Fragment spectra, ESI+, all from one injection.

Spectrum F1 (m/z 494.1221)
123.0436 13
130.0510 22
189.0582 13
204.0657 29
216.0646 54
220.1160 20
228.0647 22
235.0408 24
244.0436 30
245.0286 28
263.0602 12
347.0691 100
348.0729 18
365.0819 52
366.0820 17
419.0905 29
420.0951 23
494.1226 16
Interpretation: Tentative composition C21H24N3O9S+. It comes off at 7.2 min.
Structure candidates for C21H23N3O9S [M+H]+, most likely first: CC1=C(SCC(NC(=O)CCC(N)C(=O)O)C(=O)NCC(=O)O)C(=O)c2c(O)cccc2C1=O, p=0.12; other, p=0.88
Assigned peaks: 123.0436 = C7H7O2+; 189.0582 = C8H13O3S+; 204.0657 = C11H10NO3+; 244.0436 = C9H10NO7+; 245.0286 = C9H9O8+; 347.0691 = C16H15N2O5S+; 365.0819 = C19H15N3O3S+•; 366.0820 = C16H16NO9+; 419.0905 = C19H19N2O7S+ (C2H5NO2 lost); 420.0951 = C19H20N2O7S+•; 494.1226 = C21H24N3O9S+ precursor

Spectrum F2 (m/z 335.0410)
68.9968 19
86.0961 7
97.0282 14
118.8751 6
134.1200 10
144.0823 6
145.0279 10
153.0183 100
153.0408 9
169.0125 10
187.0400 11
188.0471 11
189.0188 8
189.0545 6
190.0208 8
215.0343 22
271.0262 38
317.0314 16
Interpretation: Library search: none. Ranked ion formulas (unconfirmed): C11H12N4NaO5S+ 0.08. Precursor loses H2O to 317.0314, CH2O2 + H2O to 271.0262. Small ions: 97.0282 C5H5O2+, 86.0961 C5H12N+. It comes off at 7.1 min.

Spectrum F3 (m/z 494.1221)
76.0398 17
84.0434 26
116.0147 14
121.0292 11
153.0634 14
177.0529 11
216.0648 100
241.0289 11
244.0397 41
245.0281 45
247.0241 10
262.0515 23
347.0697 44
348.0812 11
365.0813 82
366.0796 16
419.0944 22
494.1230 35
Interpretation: Tentative composition C21H24N3O9S+. It comes off at 7.2 min.
Structure candidates for C21H23N3O9S [M+H]+, most likely first: CC1=C(SCC(NC(=O)CCC(N)C(=O)O)C(=O)NCC(=O)O)C(=O)c2c(O)cccc2C1=O, p=0.12; other, p=0.88
Assigned peaks: 76.0398 = C2H6NO2+; 84.0434 = C4H6NO+; 177.0529 = C8H7N3O2+•; 245.0281 = C9H9O8+; 247.0241 = C12H7O6+; 347.0697 = C16H15N2O5S+; 348.0812 = C15H14N3O7+; 365.0813 = C19H15N3O3S+•; 419.0944 = C18H17N3O9+•; 494.1230 = C21H24N3O9S+ precursor

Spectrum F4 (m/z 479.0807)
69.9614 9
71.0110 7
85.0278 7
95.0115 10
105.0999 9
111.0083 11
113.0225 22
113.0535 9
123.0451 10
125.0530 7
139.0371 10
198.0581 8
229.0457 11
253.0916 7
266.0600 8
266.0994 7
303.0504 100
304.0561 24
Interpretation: [M+H]+ of C21H18O13; probably Quercetin-3-O-glucuronide, O=C(O)C1OC(Oc2c(-c3ccc(O)c(O)c3)oc3cc(O)cc(O)c3c2=O)C(O)C(O)C1O or a near isomer. Likely class: Flavonoids. It comes off at 7.1 min.
Structure candidates for C21H18O13 [M+H]+, most likely first: Quercetin-3-O-glucuronide, O=C(O)C1OC(Oc2c(-c3ccc(O)c(O)c3)oc3cc(O)cc(O)c3c2=O)C(O)C(O)C1O, p=0.25; other, p=0.75
Assigned peaks: 85.0278 = C4H5O2+; 95.0115 = C5H3O2+; 113.0225 = C5H5O3+; 303.0504 = C15H11O7+

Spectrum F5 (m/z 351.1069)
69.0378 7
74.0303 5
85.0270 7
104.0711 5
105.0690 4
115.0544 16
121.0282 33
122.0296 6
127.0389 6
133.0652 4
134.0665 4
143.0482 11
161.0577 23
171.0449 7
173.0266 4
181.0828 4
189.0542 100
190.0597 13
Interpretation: Tentative composition C17H19O8+. A better scan would help confirm this. It comes off at 7.2 min.
Assigned peaks: 115.0544 = C9H7+; 121.0282 = C7H5O2+; 127.0389 = C6H7O3+; 133.0652 = C9H9O+; 143.0482 = C10H7O+; 189.0542 = C11H9O3+

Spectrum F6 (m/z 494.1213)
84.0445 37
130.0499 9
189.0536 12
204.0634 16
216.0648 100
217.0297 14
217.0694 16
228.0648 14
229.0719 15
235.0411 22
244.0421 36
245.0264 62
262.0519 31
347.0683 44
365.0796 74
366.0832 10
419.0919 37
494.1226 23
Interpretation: Ion C21H24N3O9S+, likely [M+H]+ of C21H23N3O9S; structure open. Likely class: Carboxylic acids and derivatives. It comes off at 7.0 min.
Structure candidates for C21H23N3O9S [M+H]+, most likely first: CC1=C(SCC(NC(=O)CCC(N)C(=O)O)C(=O)NCC(=O)O)C(=O)c2c(O)cccc2C1=O, p=0.50; other, p=0.50
Assigned peaks: 84.0445 = C4H6NO+; 130.0499 = C5H8NO3+; 189.0536 = C11H9O3+; 217.0297 = C3H9N2O9+; 235.0411 = C12H11O3S+; 244.0421 = C13H10NO2S+; 245.0264 = C13H9O3S+; 262.0519 = C13H12NO3S+; 347.0683 = C16H15N2O5S+; 365.0796 = C16H17N2O6S+; 494.1226 = C21H24N3O9S+ precursor

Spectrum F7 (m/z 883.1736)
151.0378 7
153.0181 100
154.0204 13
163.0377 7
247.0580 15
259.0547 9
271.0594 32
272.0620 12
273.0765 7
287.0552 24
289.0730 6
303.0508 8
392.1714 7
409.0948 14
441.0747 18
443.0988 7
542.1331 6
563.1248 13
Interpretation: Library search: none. No formula scored well. It comes off at 7.1 min.

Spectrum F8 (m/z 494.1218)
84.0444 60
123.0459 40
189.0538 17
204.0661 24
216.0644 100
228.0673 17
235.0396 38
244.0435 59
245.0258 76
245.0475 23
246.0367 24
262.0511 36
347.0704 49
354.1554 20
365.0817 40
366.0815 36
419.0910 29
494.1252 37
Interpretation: Tentative composition C21H24N3O9S+. It comes off at 7.2 min.
Structure candidates for C21H23N3O9S [M+H]+, most likely first: CC1=C(SCC(NC(=O)CCC(N)C(=O)O)C(=O)NCC(=O)O)C(=O)c2c(O)cccc2C1=O, p=0.12; other, p=0.88
Assigned peaks: 84.0444 = C4H6NO+; 189.0538 = C11H9O3+; 235.0396 = C10H9N3O2S+•; 244.0435 = C9H10NO7+; 245.0258 = C13H9O3S+; 347.0704 = C19H13N3O2S+•; 354.1554 = C20H22N2O4+•; 365.0817 = C19H15N3O3S+•; 366.0815 = C16H16NO9+; 419.0910 = C19H19N2O7S+ (C2H5NO2 lost); 494.1252 = C21H24N3O9S+ precursor

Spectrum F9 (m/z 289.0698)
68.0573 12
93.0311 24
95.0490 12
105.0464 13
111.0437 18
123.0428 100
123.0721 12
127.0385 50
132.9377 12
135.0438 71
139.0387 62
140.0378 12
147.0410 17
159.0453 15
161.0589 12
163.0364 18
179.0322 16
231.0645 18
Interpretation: Ion C15H13O6+, likely [M+H]+ of C15H12O6; structure open. It comes off at 7.1 min.
Structure candidates, most likely first: Epigallocatechin, Oc1cc(O)c2c(c1)OC(c1cc(O)c(O)c(O)c1)C(O)C2 as [M+H-H2O]+, p=0.10; O=C1c2ccc(O)cc2OCC1c1cc(O)c(O)c(O)c1 as [M+H]+, p=0.09; O=C1c2cc(O)cc(O)c2OCC1c1ccc(O)c(O)c1 as [M+H]+, p=0.05; other, p=0.76
Assigned peaks: 95.0490 = C6H7O+; 111.0437 = C6H7O2+; 123.0428 = C7H7O2+; 127.0385 = C6H7O3+; 135.0438 = C8H7O2+; 139.0387 = C7H7O3+; 161.0589 = C10H9O2+; 231.0645 = C13H11O4+ (C2H2O2 lost)

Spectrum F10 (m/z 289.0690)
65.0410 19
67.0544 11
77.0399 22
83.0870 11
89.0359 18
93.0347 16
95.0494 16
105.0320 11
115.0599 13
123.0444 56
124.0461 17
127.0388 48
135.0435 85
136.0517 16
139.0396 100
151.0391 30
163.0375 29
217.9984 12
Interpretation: Ion C15H13O6+, likely [M+H]+ of C15H12O6; structure open. A better scan would help confirm this. It comes off at 7.1 min.
Assigned peaks: 67.0544 = C5H7+; 95.0494 = C6H7O+; 123.0444 = C7H7O2+; 127.0388 = C6H7O3+; 135.0435 = C8H7O2+; 136.0517 = C8H8O2+•; 151.0391 = C8H7O3+; 163.0375 = C9H7O3+

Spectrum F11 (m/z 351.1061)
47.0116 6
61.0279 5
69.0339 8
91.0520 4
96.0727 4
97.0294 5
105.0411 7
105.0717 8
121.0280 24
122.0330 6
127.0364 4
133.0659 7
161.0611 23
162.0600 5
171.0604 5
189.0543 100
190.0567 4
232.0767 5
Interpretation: Tentative composition C17H19O8+. A better scan would help confirm this. It comes off at 7.2 min.
Assigned peaks: 47.0116 = CH3O2+; 61.0279 = C2H5O2+; 69.0339 = C4H5O+; 121.0280 = C7H5O2+; 189.0543 = C11H9O3+

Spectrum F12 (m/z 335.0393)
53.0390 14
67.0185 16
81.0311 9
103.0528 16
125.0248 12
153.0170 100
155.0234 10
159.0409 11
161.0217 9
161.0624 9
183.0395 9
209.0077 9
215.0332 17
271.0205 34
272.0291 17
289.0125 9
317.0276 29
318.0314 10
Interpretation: Composition C15H11O9+; not identified further. A better scan would help confirm this. It comes off at 7.1 min.
Assigned peaks: 53.0390 = C4H5+; 67.0185 = C4H3O+; 153.0170 = C7H5O4+; 209.0077 = C9H5O6+; 215.0332 = C12H7O4+; 317.0276 = C15H9O8+ (H2O lost)

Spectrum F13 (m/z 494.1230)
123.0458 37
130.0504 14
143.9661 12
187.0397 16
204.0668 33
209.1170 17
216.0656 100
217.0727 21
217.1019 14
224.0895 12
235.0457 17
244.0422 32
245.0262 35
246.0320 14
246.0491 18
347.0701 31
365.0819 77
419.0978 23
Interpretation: Tentative composition C21H24N3O9S+. A better scan would help confirm this. It comes off at 7.2 min.
Structure candidates for C21H23N3O9S [M+H]+, most likely first: CC1=C(SCC(NC(=O)CCC(N)C(=O)O)C(=O)NCC(=O)O)C(=O)c2c(O)cccc2C1=O, p=0.27; other, p=0.73
Assigned peaks: 130.0504 = C5H8NO3+; 187.0397 = C6H9N3O2S+•; 204.0668 = C14H8N2+•; 209.1170 = C12H17O3+; 216.0656 = C12H10NO3+; 217.0727 = C12H11NO3+•; 235.0457 = C11H9NO5+•; 244.0422 = C13H10NO2S+; 245.0262 = C13H9O3S+; 347.0701 = C16H15N2O5S+; 365.0819 = C19H15N3O3S+•; 419.0978 = C15H21N3O9S+•

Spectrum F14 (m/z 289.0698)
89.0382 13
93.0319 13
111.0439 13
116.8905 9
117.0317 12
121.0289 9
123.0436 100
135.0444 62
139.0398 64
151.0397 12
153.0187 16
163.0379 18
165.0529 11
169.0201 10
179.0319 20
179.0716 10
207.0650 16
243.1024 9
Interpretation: Ion C15H13O6+, likely [M+H]+ of C15H12O6; structure open. A better scan would help confirm this. It comes off at 7.0 min.
Assigned peaks: 89.0382 = C7H5+; 111.0439 = C6H7O2+; 121.0289 = C7H5O2+; 123.0436 = C7H7O2+; 135.0444 = C8H7O2+; 153.0187 = C7H5O4+; 163.0379 = C9H7O3+; 207.0650 = C11H11O4+ (C4H2O2 lost)

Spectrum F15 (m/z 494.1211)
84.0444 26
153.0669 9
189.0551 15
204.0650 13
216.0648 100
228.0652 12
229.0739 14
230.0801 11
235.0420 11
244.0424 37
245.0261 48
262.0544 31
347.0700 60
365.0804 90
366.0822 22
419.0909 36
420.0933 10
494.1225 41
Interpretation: Ion C21H24N3O9S+, likely [M+H]+ of C21H23N3O9S; structure open. It comes off at 7.0 min.
Structure candidates for C21H23N3O9S [M+H]+, most likely first: CC1=C(SCC(NC(=O)CCC(N)C(=O)O)C(=O)NCC(=O)O)C(=O)c2c(O)cccc2C1=O, p=0.50; other, p=0.50
Assigned peaks: 84.0444 = C4H6NO+; 204.0650 = C11H10NO3+; 229.0739 = C7H17O6S+; 235.0420 = C12H11O3S+; 244.0424 = C13H10NO2S+; 245.0261 = C13H9O3S+; 262.0544 = C9H12NO8+; 347.0700 = C16H15N2O5S+; 365.0804 = C16H17N2O6S+; 419.0909 = C19H19N2O7S+ (C2H5NO2 lost); 494.1225 = C21H24N3O9S+ precursor

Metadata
Species: Nepenthes x ventrata
Instrument: Bruker Daltonics maXis series
Preparation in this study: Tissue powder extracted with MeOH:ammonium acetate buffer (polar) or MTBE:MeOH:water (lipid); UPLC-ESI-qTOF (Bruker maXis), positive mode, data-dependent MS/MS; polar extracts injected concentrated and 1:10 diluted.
Method: concentrated injection, positive mode
Material: leaf blade
Time: 72 h
Extract: polar (methanol buffer)
Treatment: fed Drosophila melanogaster
Dataset: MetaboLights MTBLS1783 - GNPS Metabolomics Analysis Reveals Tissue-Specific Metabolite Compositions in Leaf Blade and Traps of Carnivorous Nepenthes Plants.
